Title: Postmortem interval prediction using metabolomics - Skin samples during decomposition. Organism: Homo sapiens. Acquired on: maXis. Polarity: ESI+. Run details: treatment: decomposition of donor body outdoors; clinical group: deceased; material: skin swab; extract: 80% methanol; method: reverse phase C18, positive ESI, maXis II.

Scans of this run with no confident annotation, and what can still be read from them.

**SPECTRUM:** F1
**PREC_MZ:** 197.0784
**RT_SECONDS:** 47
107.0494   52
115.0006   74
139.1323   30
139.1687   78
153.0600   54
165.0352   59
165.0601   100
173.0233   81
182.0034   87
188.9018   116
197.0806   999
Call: Best ion formula, uncertain: C10H13O4+. This scan alone may not settle the call.

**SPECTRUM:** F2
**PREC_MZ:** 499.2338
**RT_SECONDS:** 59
217.0423   112
229.0098   86 C10H6NaO5+
261.1065   45
265.0143   109
267.0378   82
283.0280   34
291.2190   73 C15H31O5+
313.0931   74
327.0755   67
335.0359   67
337.0870   219 C14H18NaO8+ loss of C12H18
338.1204   140
338.1831   40
345.0151   42
365.0233   91
365.0759   180
365.1259   999 C18H21O8+ loss of C8H15Na
366.1407   256
367.1269   64
368.7084   61
497.1939   52
497.2629   39
Call: Best ion formula, uncertain: C26H36NaO8+. This ion alone may not settle the call.

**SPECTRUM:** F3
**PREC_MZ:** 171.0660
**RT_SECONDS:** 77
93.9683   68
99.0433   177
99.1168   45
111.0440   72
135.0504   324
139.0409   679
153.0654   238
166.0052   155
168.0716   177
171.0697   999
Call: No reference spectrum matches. Formula: undetermined. Precursor loses CH4O to 139.0409.
